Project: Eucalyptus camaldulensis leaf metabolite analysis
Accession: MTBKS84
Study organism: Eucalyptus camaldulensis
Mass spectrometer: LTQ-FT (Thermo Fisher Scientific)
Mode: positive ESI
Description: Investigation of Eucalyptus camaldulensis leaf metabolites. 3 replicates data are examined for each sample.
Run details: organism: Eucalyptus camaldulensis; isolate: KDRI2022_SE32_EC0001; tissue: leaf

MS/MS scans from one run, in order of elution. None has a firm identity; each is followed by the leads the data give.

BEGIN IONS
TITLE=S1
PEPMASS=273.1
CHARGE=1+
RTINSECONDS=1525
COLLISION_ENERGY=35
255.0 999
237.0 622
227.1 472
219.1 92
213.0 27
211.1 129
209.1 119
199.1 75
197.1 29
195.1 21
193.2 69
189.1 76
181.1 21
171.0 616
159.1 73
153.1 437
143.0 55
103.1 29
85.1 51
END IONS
Best ion formula, uncertain: C12H17O7+. The call may need more than this one scan.

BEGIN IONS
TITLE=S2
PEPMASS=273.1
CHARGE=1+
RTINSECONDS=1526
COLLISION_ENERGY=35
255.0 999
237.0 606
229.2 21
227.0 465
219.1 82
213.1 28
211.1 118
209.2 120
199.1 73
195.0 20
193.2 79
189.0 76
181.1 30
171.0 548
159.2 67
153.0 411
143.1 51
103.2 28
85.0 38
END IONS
Best ion formula, uncertain: C12H17O7+. The call may need more than this one scan.

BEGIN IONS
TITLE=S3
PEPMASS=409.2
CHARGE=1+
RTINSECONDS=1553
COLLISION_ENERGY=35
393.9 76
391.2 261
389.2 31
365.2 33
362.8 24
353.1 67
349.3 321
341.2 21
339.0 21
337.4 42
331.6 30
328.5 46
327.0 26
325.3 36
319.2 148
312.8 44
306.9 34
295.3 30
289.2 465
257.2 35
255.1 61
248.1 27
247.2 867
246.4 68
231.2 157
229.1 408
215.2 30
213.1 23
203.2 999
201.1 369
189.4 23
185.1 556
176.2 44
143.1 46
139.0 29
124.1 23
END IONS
Best ion formula, uncertain: C19H30NaO8+. The call may need more than this one scan.

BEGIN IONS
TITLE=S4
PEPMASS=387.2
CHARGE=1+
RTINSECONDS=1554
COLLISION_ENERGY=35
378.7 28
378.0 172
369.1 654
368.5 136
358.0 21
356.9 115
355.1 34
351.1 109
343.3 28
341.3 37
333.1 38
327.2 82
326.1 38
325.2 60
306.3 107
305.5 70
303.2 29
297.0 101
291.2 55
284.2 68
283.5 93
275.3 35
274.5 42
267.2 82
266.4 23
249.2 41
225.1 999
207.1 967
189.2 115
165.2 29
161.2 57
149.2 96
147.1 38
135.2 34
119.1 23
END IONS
Best ion formula, uncertain: C19H31O8+. The call may need more than this one scan.

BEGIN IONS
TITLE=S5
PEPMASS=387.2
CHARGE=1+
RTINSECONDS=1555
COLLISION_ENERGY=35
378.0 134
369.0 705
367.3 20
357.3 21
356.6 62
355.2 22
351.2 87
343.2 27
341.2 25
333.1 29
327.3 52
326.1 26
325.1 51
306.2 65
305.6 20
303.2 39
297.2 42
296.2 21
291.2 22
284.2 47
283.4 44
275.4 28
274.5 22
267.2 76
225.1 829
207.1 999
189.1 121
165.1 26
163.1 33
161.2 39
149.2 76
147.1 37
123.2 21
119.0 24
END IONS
Best ion formula, uncertain: C19H31O8+. The call may need more than this one scan.

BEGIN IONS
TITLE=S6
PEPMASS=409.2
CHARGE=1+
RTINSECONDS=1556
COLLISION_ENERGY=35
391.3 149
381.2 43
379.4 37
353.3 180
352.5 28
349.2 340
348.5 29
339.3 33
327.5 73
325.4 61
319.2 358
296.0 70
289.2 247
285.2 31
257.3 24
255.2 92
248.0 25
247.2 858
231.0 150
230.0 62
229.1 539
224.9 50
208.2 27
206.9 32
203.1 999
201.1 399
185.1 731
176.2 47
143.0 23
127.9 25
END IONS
Best ion formula, uncertain: C19H30NaO8+. The call may need more than this one scan.

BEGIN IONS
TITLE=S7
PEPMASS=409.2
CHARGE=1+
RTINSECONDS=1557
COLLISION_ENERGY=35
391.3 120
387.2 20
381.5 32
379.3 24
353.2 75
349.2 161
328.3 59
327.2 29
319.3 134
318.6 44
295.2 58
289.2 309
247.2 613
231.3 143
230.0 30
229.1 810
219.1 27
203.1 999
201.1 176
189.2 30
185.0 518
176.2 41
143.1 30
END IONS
Best ion formula, uncertain: C19H30NaO8+. The call may need more than this one scan.

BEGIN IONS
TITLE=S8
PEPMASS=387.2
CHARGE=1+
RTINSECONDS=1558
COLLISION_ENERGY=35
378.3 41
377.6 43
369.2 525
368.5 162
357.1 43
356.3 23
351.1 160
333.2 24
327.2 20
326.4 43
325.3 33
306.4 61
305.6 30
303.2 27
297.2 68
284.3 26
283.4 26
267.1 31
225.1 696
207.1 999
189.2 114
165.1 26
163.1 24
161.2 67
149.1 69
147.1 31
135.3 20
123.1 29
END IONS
Best ion formula, uncertain: C19H31O8+. The call may need more than this one scan.

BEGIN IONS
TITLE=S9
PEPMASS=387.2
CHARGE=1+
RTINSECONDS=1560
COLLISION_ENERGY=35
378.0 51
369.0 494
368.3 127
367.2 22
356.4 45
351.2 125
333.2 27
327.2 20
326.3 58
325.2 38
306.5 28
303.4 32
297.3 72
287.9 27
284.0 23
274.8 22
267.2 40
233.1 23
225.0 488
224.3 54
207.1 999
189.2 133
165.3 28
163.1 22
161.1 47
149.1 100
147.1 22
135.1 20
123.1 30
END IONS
Best ion formula, uncertain: C19H31O8+. The call may need more than this one scan.

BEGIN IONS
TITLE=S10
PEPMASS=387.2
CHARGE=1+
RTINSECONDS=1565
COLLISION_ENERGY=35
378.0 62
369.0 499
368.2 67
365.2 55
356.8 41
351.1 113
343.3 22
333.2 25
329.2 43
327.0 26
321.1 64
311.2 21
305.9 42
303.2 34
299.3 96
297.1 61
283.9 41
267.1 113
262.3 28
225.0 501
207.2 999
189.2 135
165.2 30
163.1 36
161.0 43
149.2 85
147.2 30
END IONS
Best ion formula, uncertain: C19H31O8+. The call may need more than this one scan.

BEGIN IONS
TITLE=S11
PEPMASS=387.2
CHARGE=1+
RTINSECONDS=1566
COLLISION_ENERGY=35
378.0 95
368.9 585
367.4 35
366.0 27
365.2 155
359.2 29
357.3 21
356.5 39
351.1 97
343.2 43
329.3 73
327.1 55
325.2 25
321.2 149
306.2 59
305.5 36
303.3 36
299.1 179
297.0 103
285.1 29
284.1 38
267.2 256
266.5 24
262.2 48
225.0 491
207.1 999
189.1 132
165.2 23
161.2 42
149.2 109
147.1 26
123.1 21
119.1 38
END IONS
Best ion formula, uncertain: C19H31O8+. The call may need more than this one scan. Confidence 0.81.
Ranked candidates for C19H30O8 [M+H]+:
CC(=O)C=CC12OC1(C)CC(OC1OC(CO)C(O)C(O)C1O)CC2(C)C: 12%
CC(=O)C=CC12OC(CC1(C)C)CC2(C)OC1OC(CO)C(O)C(O)C1O: 3%
something else: 85%

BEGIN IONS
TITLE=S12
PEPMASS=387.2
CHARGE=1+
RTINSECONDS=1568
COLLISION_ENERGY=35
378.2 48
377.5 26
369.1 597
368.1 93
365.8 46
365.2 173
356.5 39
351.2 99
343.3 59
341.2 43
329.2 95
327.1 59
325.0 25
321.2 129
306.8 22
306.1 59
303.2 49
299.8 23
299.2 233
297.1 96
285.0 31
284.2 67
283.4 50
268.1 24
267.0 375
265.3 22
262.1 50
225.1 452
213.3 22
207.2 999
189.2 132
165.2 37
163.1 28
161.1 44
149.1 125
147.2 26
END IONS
Best ion formula, uncertain: C19H31O8+. The call may need more than this one scan.

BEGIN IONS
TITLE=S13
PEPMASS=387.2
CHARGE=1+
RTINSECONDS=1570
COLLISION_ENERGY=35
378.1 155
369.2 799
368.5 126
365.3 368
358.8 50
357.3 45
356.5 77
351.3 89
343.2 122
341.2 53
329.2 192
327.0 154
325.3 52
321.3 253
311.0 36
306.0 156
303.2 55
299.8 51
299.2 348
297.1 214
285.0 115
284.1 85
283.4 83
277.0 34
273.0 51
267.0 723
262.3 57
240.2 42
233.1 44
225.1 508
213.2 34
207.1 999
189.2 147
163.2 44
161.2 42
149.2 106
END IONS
Best ion formula, uncertain: C19H31O8+. The call may need more than this one scan.

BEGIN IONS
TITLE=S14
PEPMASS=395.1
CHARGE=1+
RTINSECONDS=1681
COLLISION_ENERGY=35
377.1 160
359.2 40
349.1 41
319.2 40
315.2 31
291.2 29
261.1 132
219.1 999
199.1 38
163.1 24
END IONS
Best ion formula, uncertain: C16H20NaO10+. A better scan would help confirm this.

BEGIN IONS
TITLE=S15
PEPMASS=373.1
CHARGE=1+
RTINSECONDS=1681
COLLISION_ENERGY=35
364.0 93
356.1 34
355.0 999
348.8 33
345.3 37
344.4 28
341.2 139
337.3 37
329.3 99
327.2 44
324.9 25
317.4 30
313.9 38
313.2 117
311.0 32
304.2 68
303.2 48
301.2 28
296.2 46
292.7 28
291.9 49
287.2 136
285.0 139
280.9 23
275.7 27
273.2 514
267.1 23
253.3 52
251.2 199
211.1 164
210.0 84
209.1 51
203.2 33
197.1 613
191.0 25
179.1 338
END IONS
Best ion formula, uncertain: C16H21O10+. Another ion of the same compound would help confirm this.
